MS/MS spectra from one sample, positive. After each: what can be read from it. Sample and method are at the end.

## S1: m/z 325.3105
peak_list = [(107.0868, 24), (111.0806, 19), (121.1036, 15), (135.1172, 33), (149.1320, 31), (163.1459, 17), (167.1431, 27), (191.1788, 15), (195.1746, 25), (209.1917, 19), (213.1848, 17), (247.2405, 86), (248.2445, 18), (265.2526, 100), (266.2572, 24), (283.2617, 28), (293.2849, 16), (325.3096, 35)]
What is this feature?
Ion C21H41O2+, likely [M+H]+ of C21H40O2; structure open. (p = 0.85). Retention 625 s.
Fragment ions: m/z 111.0806 C7H11O+; m/z 135.1172 C10H15+; m/z 149.1320 C11H17+; m/z 167.1431 C11H19O+; m/z 195.1746 C13H23O+; m/z 213.1848 C13H25O2+; m/z 247.2405 C18H31+; m/z 265.2526 C18H33O+; m/z 283.2617 C18H35O2+; m/z 293.2849 C20H37O+; m/z 325.3096 precursor

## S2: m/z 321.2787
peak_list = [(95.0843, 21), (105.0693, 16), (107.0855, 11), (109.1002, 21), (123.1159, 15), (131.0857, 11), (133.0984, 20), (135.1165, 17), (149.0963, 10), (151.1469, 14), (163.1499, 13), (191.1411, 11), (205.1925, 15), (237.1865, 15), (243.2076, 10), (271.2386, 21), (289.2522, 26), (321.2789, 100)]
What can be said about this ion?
Ion formula probably C21H37O2+. This scan alone may not settle the call. Retention 665 s.

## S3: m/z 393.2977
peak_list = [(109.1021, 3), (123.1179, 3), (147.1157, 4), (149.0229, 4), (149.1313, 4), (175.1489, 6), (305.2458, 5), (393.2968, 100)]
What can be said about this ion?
[M+Na]+ of C22H42O4; a weak lead is 12-butanoyloxyoctadecanoic acid, CCCCCCC(CCCCCCCCCCC(=O)O)OC(=O)CCC or something close to it. This ion alone may not settle the call. (p = 0.51). Retention 616 s.
Fragment ions: m/z 147.1157 C11H15+; m/z 149.1313 C11H17+; m/z 175.1489 C13H19+; m/z 393.2968 precursor

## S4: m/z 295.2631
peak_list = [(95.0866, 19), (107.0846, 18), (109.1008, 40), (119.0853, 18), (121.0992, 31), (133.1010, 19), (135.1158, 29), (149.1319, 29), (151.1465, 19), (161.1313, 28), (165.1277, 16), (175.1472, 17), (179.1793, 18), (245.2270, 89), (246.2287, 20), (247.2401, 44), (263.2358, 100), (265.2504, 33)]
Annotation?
Ion C19H35O2+, likely [M+H]+ of C19H34O2; structure open. (p = 0.76). Retention 664 s.
Fragment ions: m/z 107.0846 C8H11+; m/z 109.1008 C8H13+; m/z 119.0853 C9H11+; m/z 133.1010 C10H13+; m/z 135.1158 C10H15+; m/z 149.1319 C11H17+; m/z 161.1313 C12H17+; m/z 165.1277 C11H17O+; m/z 179.1793 C13H23+; m/z 245.2270 C18H29+; m/z 263.2358 C18H31O+

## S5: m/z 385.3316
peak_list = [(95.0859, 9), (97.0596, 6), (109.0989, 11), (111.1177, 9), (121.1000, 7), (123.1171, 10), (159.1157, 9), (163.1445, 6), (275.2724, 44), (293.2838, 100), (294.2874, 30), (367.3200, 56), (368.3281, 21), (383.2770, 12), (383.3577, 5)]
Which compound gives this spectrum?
A weak lead: MG 20:1, C23H44O4, [M+H]+. (p = 0.60). Retention 624 s.
Fragment ions: m/z 95.0859 C7H11+; m/z 111.1177 C8H15+; m/z 121.1000 C9H13+; m/z 123.1171 C9H15+; m/z 159.1157 C12H15+; m/z 275.2724 C20H35+; m/z 293.2838 C20H37O+; m/z 367.3200 C23H43O3+

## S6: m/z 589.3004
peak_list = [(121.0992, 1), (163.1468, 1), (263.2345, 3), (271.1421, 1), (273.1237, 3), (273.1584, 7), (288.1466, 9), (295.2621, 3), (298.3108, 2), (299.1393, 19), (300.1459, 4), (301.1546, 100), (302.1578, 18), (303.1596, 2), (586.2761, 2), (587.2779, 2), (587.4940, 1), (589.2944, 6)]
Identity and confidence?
[M+H]+ of C33H40N4O6; a weak lead is CCC1=C(C)C(=O)NC1=Cc1[nH]c(Cc2[nH]c(CC3=NC(=O)C(C)=C3CC)c(CCC(=O)O)c2C)c(C)c1CCC(=O)O or something close to it. (p = 0.50). Retention 660 s.
Fragment ions: m/z 273.1584 C16H21N2O2+; m/z 299.1393 C17H19N2O3+; m/z 301.1546 C17H21N2O3+; m/z 589.2944 precursor
Candidates for C33H40N4O6 [M+H]+, with the chance of each: 0.25 CCC1=C(C)C(=Cc2[nH]c(Cc3[nH]c(C=C4NC(=O)C(CC)=C4C)c(C)c3CCC(=O)O)c(CCC(=O)O)c2C)NC1=O; 0.20 CCC1=C(C)C(=Cc2[nH]c(Cc3[nH]c(C=C4NC(=O)C(C)=C4CC)c(C)c3CCC(=O)O)c(CCC(=O)O)c2C)NC1=O; 0.06 CCC1=C(C)C(=O)N=C1Cc1[nH]c(Cc2[nH]c(CC3=NC(=O)C(C)=C3CC)c(C)c2CCC(=O)O)c(CCC(=O)O)c1C; 0.04 CCC1=C(C)C(=O)NC1=Cc1[nH]c(Cc2[nH]c(CC3=NC(=O)C(C)=C3CC)c(CCC(=O)O)c2C)c(C)c1CCC(=O)O; 0.45 none of these

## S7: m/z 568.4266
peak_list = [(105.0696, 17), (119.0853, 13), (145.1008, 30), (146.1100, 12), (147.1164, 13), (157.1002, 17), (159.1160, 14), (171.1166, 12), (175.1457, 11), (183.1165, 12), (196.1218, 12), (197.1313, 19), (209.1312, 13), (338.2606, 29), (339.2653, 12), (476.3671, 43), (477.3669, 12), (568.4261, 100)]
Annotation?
Small ions: 171.1166 C13H15+, 159.1160 C12H15+, 157.1002 C12H13+, 147.1164 C11H15+, 145.1008 C11H13+, 119.0853 C9H11+, 105.0696 C8H9+. No confident formula. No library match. Retention 664 s.

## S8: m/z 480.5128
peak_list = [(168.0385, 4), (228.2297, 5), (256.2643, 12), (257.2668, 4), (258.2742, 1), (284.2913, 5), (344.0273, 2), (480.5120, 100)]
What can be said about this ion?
The ion is C32H66NO+. This scan alone may not settle the call. Retention 655 s.

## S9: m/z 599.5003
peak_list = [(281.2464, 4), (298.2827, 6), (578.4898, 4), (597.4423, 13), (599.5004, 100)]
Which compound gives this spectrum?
Ion formula probably C37H68NaO4+. This ion alone may not settle the call. Retention 658 s.

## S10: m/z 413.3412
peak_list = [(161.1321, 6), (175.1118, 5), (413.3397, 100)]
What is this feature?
Ion C28H45O2+, likely [M+H]+ of C28H44O2; structure open. Class: Steroids and steroid derivatives. This scan alone may not settle the call. (p = 0.89). Retention 646 s.
Fragment ions: m/z 161.1321 C12H17+; m/z 175.1118 C12H15O+; m/z 413.3397 precursor
Candidates for C28H44O2 [M+H]+, with the chance of each: 0.41 1alpha-hydroxyvitamin D2, C=C1C(=CC=C2CCCC3(C)C2CCC3C(C)C=CC(C)C(C)C)CC(O)CC1O; 0.11 C=C(CCC(C)C1CCC2C3=C(CCC21C)C1(C)CCC(=O)CC1CC3O)C(C)C; 0.05 C=C(CCC(C)C1CCC2C3=C(CCC21C)C1(C)CCC(O)CC1C(=C)O3)C(C)C; 0.43 none of these

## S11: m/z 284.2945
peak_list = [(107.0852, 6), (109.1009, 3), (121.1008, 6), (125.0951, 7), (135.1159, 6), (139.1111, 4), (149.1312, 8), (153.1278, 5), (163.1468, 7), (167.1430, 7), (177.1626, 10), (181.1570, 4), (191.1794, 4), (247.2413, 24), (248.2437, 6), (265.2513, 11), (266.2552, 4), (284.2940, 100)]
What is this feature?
The ion is C18H38NO+. Retention 612 s.

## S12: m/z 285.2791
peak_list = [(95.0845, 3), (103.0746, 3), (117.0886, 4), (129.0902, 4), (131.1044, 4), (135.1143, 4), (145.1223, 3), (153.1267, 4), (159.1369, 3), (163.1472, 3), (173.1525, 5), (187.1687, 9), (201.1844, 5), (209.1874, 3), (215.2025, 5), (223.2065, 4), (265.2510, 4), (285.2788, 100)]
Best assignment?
[M+H]+ of C18H36O2; a weak lead is Methyl heptadecanoate, CCCCCCCCCCCCCCCCC(=O)OC or something close to it. Retention 652 s.

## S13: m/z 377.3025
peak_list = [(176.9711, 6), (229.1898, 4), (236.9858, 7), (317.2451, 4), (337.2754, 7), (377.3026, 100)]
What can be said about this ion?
The ion is C22H42NaO3+. This ion alone may not settle the call. Retention 655 s.

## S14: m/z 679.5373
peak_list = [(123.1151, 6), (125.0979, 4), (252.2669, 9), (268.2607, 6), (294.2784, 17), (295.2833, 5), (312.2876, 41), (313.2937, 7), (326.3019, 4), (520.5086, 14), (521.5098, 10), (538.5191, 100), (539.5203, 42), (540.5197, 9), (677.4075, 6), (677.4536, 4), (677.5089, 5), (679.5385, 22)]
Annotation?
A weak lead: PE-Cer 34:0;O3, C36H75N2O7P, [M+H]+. (p = 0.59). Retention 654 s.
Fragment ions: m/z 252.2669 C17H34N+; m/z 294.2784 C19H36NO+; m/z 312.2876 C19H38NO2+; m/z 520.5086 C34H66NO2+; m/z 538.5191 C34H68NO3+; m/z 679.5385 precursor

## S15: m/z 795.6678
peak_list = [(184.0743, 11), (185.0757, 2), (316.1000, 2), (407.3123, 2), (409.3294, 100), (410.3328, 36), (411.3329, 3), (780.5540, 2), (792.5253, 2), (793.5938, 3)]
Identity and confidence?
A weak lead: MG 20:0, C23H46O4, [2M+Na]+. This ion alone may not settle the call. (p = 0.56). Retention 635 s.

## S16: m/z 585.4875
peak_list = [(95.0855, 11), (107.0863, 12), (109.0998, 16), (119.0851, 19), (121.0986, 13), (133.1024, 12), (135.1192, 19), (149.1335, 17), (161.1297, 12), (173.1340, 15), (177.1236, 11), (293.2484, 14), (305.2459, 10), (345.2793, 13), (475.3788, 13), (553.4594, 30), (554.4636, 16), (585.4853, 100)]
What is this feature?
Ion formula probably C38H65O4+. This scan alone may not settle the call. Retention 621 s.

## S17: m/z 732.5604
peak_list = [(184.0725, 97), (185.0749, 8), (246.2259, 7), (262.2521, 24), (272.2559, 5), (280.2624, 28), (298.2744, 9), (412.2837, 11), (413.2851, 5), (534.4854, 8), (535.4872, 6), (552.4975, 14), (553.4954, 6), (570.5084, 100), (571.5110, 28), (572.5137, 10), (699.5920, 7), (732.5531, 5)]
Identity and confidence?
Neutral losses: C6H10O5 to 570.5084, C6H12O6 to 552.4975. No confident formula. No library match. Retention 660 s.

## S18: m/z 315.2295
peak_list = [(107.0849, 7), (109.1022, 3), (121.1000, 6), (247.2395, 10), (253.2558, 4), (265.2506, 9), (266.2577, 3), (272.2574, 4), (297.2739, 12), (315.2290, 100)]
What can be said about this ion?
The ion is C19H32NaO2+. This ion alone may not settle the call. Retention 619 s.

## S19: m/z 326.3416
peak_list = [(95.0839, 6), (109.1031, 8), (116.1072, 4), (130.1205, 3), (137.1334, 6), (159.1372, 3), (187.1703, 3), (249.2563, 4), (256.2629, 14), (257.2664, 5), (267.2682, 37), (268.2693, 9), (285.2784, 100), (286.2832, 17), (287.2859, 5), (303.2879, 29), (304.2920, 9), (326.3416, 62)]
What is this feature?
The ion is C21H44NO+. This scan alone may not settle the call. Much of the strong signal is not assigned to this ion. Retention 651 s.

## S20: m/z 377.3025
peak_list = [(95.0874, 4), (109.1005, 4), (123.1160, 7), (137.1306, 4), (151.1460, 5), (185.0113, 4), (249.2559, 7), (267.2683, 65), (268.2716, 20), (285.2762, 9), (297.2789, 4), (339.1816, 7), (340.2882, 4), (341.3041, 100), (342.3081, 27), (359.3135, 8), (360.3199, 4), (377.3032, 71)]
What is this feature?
Ion formula probably C22H42NaO3+. This ion alone may not settle the call. (p = 0.71). Retention 607 s.
Fragment ions: m/z 109.1005 C8H13+; m/z 123.1160 C9H15+; m/z 267.2683 C18H35O+; m/z 341.3041 C21H41O3+; m/z 377.3032 precursor

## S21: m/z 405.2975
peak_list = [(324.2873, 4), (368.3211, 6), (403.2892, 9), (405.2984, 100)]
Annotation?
Ion formula probably C23H42NaO4+. This ion alone may not settle the call. Retention 613 s.

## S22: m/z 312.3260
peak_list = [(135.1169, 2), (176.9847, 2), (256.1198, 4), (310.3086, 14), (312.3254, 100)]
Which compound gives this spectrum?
The ion is C20H42NO+. Retention 641 s.

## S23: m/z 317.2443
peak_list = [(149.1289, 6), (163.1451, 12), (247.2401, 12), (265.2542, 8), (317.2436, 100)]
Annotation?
Ion formula probably C19H34NaO2+. (p = 0.54). Retention 650 s.

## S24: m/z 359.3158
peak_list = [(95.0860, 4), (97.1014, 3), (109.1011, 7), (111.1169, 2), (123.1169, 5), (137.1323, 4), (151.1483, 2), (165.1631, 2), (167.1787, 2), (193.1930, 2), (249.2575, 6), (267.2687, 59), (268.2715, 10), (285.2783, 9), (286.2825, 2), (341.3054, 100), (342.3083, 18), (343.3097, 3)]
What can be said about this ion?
Probably MG 18:0, C21H42O4, as [M+H]+. (p = 0.75). Retention 615 s.
Fragment ions: m/z 109.1011 C8H13+; m/z 123.1169 C9H15+; m/z 249.2575 C18H33+; m/z 267.2687 C18H35O+; m/z 285.2783 C18H37O2+; m/z 341.3054 C21H41O3+

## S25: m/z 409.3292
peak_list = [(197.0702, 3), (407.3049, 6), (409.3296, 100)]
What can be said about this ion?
The ion is C23H46NaO4+. This ion alone may not settle the call. Retention 635 s.

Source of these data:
Source: Homo sapiens
Mass spectrometer: maXis
Study design: Fecal samples from people with cystic fibrosis were profiled by LC-MS for GNPS analysis.
Clinical group: cystic fibrosis
Material: feces
Project: CF Fecal study
MassIVE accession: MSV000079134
